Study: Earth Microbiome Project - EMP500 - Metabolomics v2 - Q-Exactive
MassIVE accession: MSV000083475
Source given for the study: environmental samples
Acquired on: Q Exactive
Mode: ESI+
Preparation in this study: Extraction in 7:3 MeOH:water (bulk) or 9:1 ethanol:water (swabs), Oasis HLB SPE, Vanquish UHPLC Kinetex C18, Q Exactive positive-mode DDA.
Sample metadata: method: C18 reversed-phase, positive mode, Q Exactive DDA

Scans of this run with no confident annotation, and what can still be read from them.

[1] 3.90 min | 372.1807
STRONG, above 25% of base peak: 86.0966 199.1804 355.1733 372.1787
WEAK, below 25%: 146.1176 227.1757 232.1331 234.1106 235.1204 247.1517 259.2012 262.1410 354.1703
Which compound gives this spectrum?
Neutral losses: H2O to 354.1703. By mass alone: 146.1176 C7H16NO2+, 86.0966 C5H12N+. Commonly read as 86.0966 (leucine or isoleucine immonium), though other structures fit. Formula: undetermined. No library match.

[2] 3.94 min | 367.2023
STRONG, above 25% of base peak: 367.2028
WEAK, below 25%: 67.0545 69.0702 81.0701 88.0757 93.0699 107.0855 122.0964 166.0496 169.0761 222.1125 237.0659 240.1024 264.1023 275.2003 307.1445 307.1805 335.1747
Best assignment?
Likely formula C22H26N2O3 ([M+H]+, ion C22H27N2O3+). Estimated probability 0.71.
Annotated peaks: 67.0545 C5H7+; 69.0702 C5H9+; 81.0701 C6H9+; 88.0757 C4H10NO+; 93.0699 C7H9+; 107.0855 C8H11+; 122.0964 C8H12N+; 166.0496 C8H8NO3+; 169.0761 C11H9N2+ (loss of C11H18O3); 222.1125 C12H16NO3+ (loss of C10H11N); 237.0659 C14H9N2O2+ (loss of C8H18O); 240.1024 C15H14NO2+ (loss of C7H13NO); 264.1023 C17H14NO2+ (loss of C5H13NO); 307.1445 C19H19N2O2+ (loss of C3H8O); 307.1805 C20H23N2O+ (loss of C2H4O2); 335.1747 C21H23N2O2+ (loss of CH4O); 367.2028 C22H27N2O3+ (precursor)
Chance of each structure: 0.26 16-methoxy-tabersonine, CCC12C=CCN3CCC4(C(=C(C(=O)OC)C1)Nc1cc(OC)ccc14)C32 as [M+H]+; 0.03 CC=C1C[N+]2(C)C3CC1C(CO)(C(=O)OC)C2Cc1c3[nH]c2ccccc12 as [M]+; 0.71 something else

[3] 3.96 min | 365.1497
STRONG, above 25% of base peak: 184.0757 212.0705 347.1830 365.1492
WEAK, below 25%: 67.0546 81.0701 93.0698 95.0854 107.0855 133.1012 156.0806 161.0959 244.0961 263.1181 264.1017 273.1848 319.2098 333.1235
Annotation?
Neutral losses: CH4O to 333.1235. By mass alone: 156.0806 C11H10N+, 107.0855 C8H11+, 95.0854 C7H11+, 93.0698 C7H9+, 81.0701 C6H9+, 67.0546 C5H7+. Formula: undetermined. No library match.

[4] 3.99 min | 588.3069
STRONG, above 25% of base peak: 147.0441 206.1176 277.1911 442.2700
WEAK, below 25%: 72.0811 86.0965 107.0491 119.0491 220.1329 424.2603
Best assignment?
By mass alone: 107.0491 C7H7O+. Ranked ion formulas (unconfirmed): C34H42N3O6+, score 0.31. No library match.

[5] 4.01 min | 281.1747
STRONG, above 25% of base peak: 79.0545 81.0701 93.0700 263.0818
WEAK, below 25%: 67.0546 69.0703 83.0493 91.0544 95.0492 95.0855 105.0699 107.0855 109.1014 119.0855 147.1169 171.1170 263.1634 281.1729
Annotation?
The ion is C16H25O4+. Estimated probability 1.00.
Annotated peaks: 67.0546 C5H7+; 69.0703 C5H9+; 79.0545 C6H7+; 81.0701 C6H9+; 83.0493 C5H7O+ (loss of C11H18O3); 91.0544 C7H7+ (loss of C9H18O4); 93.0700 C7H9+ (loss of C9H16O4); 95.0492 C6H7O+ (loss of C10H18O3); 95.0855 C7H11+ (loss of C9H14O4); 105.0699 C8H9+ (loss of C8H16O4); 107.0855 C8H11+ (loss of C8H14O4); 109.1014 C8H13+ (loss of C8H12O4); 119.0855 C9H11+ (loss of C7H14O4); 171.1170 C13H15+ (loss of C3H10O4); 263.1634 C16H23O3+ (loss of H2O); 281.1729 C16H25O4+ (precursor)

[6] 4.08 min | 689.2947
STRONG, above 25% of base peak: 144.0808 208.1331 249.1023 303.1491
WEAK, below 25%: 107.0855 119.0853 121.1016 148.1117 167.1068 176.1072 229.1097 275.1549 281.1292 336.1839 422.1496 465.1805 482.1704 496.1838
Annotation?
By mass alone: 167.1068 C10H15O2+, 148.1117 C10H14N+, 144.0808 C10H10N+, 119.0853 C9H11+, 107.0855 C8H11+. Formula: undetermined. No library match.

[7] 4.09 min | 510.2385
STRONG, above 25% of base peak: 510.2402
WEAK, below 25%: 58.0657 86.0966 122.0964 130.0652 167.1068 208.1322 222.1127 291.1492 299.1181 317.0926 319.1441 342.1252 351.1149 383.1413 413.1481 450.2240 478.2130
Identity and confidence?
Neutral losses: CH4O to 478.2130. By mass alone: 167.1068 C10H15O2+, 130.0652 C9H8N+, 122.0964 C8H12N+, 86.0966 C5H12N+, 58.0657 C3H8N+. Formula: undetermined. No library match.

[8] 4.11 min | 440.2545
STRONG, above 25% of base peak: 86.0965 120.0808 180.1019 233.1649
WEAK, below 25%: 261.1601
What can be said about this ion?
[M+H]+ of C25H33N3O4; a weak lead is COC(=O)C(Cc1ccccc1)NC(=O)C(CC(C)C)NC(=O)C(N)Cc1ccccc1 or something close to it. Estimated probability 0.52.
Annotated peaks: 86.0965 C5H12N+; 120.0808 C8H10N+; 180.1019 C10H14NO2+; 233.1649 C14H21N2O+; 261.1601 C15H21N2O2+ (loss of C10H13NO2)
Chance of each structure for C25H33N3O4 [M+H]+: 0.24 COC(=O)C(Cc1ccccc1)NC(=O)C(CC(C)C)NC(=O)C(N)Cc1ccccc1; 0.06 COC(=O)C(Cc1ccccc1)NC(=O)C(Cc1ccccc1)NC(=O)C(N)CC(C)C (in silico); 0.70 something else

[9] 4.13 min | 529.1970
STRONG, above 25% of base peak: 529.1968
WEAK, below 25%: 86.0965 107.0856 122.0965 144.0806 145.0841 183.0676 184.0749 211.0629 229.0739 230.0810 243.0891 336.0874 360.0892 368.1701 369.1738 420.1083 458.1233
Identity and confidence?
By mass alone: 144.0806 C10H10N+, 122.0965 C8H12N+, 107.0856 C8H11+, 86.0965 C5H12N+. Formula: undetermined. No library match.

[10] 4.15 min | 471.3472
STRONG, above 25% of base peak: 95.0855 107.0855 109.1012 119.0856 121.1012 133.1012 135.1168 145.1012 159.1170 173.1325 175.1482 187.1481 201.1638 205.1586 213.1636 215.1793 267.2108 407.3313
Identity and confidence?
Neutral losses: CH2O2 + H2O to 407.3313. By mass alone: 173.1325 C13H17+, 159.1170 C12H15+, 145.1012 C11H13+, 119.0856 C9H11+, 109.1012 C8H13+, 107.0855 C8H11+, 95.0855 C7H11+. Formula: undetermined. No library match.

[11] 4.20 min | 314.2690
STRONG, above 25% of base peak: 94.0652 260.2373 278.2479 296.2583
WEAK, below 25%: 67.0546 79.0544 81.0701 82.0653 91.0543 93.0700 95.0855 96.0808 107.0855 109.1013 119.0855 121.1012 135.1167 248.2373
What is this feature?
A weak lead: SPB 18:2;O3, C18H35NO3, [M+H]+. Estimated probability 0.59.
Annotated peaks: 67.0546 C5H7+; 79.0544 C6H7+; 81.0701 C6H9+; 82.0653 C5H8N+; 91.0543 C7H7+; 93.0700 C7H9+; 94.0652 C6H8N+; 95.0855 C7H11+; 96.0808 C6H10N+; 107.0855 C8H11+; 109.1013 C8H13+; 119.0855 C9H11+ (loss of C9H25NO3); 248.2373 C17H30N+ (loss of CH6O3); 260.2373 C18H30N+ (loss of 3 H2O); 278.2479 C18H32NO+ (loss of 2 H2O); 296.2583 C18H34NO2+ (loss of H2O)

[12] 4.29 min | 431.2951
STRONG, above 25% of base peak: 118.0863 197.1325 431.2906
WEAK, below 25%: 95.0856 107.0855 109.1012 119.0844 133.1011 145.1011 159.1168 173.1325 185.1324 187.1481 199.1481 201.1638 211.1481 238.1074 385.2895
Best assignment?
Neutral losses: CH2O2 to 385.2895. By mass alone: 173.1325 C13H17+, 159.1168 C12H15+, 145.1011 C11H13+, 118.0863 C5H12NO2+, 109.1012 C8H13+, 107.0855 C8H11+, 95.0856 C7H11+. Formula: undetermined. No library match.

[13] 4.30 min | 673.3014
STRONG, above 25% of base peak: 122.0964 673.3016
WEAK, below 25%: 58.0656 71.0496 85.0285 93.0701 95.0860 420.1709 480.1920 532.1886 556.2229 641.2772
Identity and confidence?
By mass alone: 122.0964 C8H12N+, 85.0285 C4H5O2+, 71.0496 C4H7O+, 58.0656 C3H8N+. Formula: undetermined. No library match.

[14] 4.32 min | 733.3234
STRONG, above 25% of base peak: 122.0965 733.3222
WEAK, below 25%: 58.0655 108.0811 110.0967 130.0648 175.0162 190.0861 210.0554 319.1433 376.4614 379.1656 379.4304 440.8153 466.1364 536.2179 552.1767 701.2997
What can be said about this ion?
By mass alone: 122.0965 C8H12N+, 110.0967 C7H12N+, 58.0655 C3H8N+. Formula: undetermined. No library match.

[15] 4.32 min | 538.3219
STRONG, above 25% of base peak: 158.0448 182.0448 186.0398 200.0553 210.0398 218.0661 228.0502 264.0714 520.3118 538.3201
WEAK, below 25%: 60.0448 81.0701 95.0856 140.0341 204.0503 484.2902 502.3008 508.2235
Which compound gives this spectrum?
Neutral losses: H2O to 520.3118, 2 H2O to 502.3008, 3 H2O to 484.2902. By mass alone: 158.0448 C6H8NO4+, 140.0341 C6H6NO3+, 95.0856 C7H11+, 81.0701 C6H9+, 60.0448 C2H6NO+. Formula: undetermined. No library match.

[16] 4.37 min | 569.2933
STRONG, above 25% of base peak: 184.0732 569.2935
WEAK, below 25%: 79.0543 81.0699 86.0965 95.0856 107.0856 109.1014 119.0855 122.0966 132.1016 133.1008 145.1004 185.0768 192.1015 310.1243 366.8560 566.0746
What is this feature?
By mass alone: 132.1016 C6H14NO2+, 122.0966 C8H12N+, 119.0855 C9H11+, 109.1014 C8H13+, 107.0856 C8H11+, 95.0856 C7H11+, 86.0965 C5H12N+, 81.0699 C6H9+, 79.0543 C6H7+. Formula: undetermined. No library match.

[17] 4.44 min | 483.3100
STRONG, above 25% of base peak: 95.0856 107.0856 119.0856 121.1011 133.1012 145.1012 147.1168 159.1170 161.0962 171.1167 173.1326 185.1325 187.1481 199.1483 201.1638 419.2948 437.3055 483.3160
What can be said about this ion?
Neutral losses: CH2O2 to 437.3055, CH2O2 + H2O to 419.2948. Ranked ion formulas (unconfirmed): C30H43O5+, score 0.88. Assuming C30H43O5+: fragment formulas: 437.3055 C29H41O3+, 419.2948 C29H39O2+, 201.1638 C15H21+, 199.1483 C15H19+, 187.1481 C14H19+, 185.1325 C14H17+, 173.1326 C13H17+, 171.1167 C13H15+, 161.0962 C11H13O+, 159.1170 C12H15+, 145.1012 C11H13+, 119.0856 C9H11+, 107.0856 C8H11+, 95.0856 C7H11+. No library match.

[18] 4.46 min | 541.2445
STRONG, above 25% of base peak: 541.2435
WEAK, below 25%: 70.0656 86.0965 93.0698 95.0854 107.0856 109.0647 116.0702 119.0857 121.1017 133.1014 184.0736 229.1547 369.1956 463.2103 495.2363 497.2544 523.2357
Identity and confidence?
Best ion formula, uncertain: C31H33N4O5+. This scan alone may not settle the call. Estimated probability 0.76.
Annotated peaks: 70.0656 C4H8N+; 86.0965 C5H12N+; 93.0698 C7H9+; 95.0854 C7H11+; 107.0856 C8H11+; 109.0647 C7H9O+; 116.0702 C5H10NO2+; 119.0857 C9H11+; 229.1547 C11H21N2O3+; 369.1956 C25H25N2O+ (loss of C6H8N2O4); 463.2103 C26H29N3O5+•; 497.2544 C30H33N4O3+ (loss of CO2); 523.2357 C31H31N4O4+ (loss of H2O); 541.2435 C31H33N4O5+ (precursor)

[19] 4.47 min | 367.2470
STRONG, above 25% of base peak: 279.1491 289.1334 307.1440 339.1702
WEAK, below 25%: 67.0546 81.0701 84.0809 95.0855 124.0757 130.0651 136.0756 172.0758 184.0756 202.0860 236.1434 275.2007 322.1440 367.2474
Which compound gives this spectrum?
Best ion formula, uncertain: C21H35O5+. This scan alone may not settle the call. Some main peaks are unassigned, so the spectrum may be mixed.

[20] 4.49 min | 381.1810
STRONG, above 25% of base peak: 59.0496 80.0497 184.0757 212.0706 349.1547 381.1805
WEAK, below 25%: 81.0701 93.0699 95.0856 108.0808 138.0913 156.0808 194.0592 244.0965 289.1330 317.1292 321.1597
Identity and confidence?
Neutral losses: CH4O to 349.1547, C2H4O2 to 321.1597. Ranked ion formulas (unconfirmed): C22H25N2O4+, score 0.86. If right, neutral C22H24N2O4, [M+H]+. Assuming C22H25N2O4+: fragment formulas: 349.1547 C21H21N2O3+, 321.1597 C20H21N2O2+, 317.1292 C20H17N2O2+, 289.1330 C19H17N2O+, 244.0965 C14H14NO3+, 212.0706 C13H10NO2+, 194.0592 C13H8NO+, 184.0757 C12H10NO+, 156.0808 C11H10N+, 138.0913 C8H12NO+, 108.0808 C7H10N+, 95.0856 C7H11+, 93.0699 C7H9+, 81.0701 C6H9+, 80.0497 C5H6N+, 59.0496 C3H7O+. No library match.

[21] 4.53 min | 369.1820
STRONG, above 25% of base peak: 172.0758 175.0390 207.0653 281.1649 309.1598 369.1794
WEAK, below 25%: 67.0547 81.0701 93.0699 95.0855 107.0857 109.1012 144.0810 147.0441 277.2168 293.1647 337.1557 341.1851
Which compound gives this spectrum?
Neutral losses: C2H4O2 to 309.1598. By mass alone: 144.0810 C10H10N+, 109.1012 C8H13+, 107.0857 C8H11+, 95.0855 C7H11+, 93.0699 C7H9+, 81.0701 C6H9+, 67.0547 C5H7+. Ranked ion formulas (unconfirmed): C21H25N2O4+, score 0.16. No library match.

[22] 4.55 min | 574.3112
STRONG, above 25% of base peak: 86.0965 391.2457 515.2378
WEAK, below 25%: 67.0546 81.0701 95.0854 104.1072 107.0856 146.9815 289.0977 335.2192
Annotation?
A weak lead: LPC 18:2;O2, C26H50NO9P, [M+Na]+. This ion alone may not settle the call. Estimated probability 0.81.
Annotated peaks: 67.0546 C5H7+; 81.0701 C6H9+; 86.0965 C5H12N+; 95.0854 C7H11+; 104.1072 C5H14NO+; 107.0856 C8H11+; 146.9815 C2H5NaO4P+; 335.2192 C18H32NaO4+; 391.2457 C21H36NaO5+ (loss of C5H14NO4P); 515.2378 C23H41NaO9P+ (loss of C3H9N)

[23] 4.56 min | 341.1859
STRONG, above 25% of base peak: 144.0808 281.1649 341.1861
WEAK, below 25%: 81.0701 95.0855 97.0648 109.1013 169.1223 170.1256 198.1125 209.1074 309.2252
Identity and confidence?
Likely formula C20H24N2O3 ([M+H]+, ion C20H25N2O3+). Estimated probability 0.88.
Annotated peaks: 81.0701 C6H9+; 95.0855 C7H11+; 97.0648 C6H9O+; 109.1013 C8H13+; 144.0808 C10H10N+ (loss of C10H15NO3); 169.1223 C10H17O2+ (loss of C10H8N2O); 198.1125 C10H16NO3+ (loss of C10H9N); 209.1074 C14H13N2+ (loss of C6H12O3); 281.1649 C18H21N2O+ (loss of C2H4O2); 341.1861 C20H25N2O3+ (precursor)

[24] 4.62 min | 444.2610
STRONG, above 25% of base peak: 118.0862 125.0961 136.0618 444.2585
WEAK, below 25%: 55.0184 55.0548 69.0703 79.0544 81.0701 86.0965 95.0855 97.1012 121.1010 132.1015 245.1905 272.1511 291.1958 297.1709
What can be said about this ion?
By mass alone: 136.0618 C5H6N5+, 132.1015 C6H14NO2+, 125.0961 C8H13O+, 118.0862 C5H12NO2+, 97.1012 C7H13+, 86.0965 C5H12N+, 81.0701 C6H9+, 69.0703 C5H9+, 55.0548 C4H7+, 55.0184 C3H3O+. Commonly read as 136.0618 (protonated adenine), 86.0965 (leucine or isoleucine immonium), though other structures fit. Ranked ion formulas (unconfirmed): C23H34N5O4+, score 0.37. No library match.

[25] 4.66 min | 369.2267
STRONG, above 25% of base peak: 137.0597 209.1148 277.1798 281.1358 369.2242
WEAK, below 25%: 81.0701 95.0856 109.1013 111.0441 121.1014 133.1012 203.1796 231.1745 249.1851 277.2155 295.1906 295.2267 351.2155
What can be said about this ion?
Likely formula C20H32O6 ([M+H]+, ion C20H33O6+). This scan alone may not settle the call. Estimated probability 0.75.
Annotated peaks: 81.0701 C6H9+; 95.0856 C7H11+; 109.1013 C8H13+; 111.0441 C6H7O2+; 137.0597 C8H9O2+; 203.1796 C15H23+ (loss of C5H10O6); 231.1745 C16H23O+ (loss of C4H10O5); 249.1851 C16H25O2+ (loss of C4H8O4); 277.1798 C17H25O3+ (loss of C3H8O3); 277.2155 C18H29O2+ (loss of C2H4O4); 295.1906 C17H27O4+ (loss of C3H6O2); 295.2267 C18H31O3+ (loss of C2H2O3); 369.2242 C20H33O6+ (precursor)
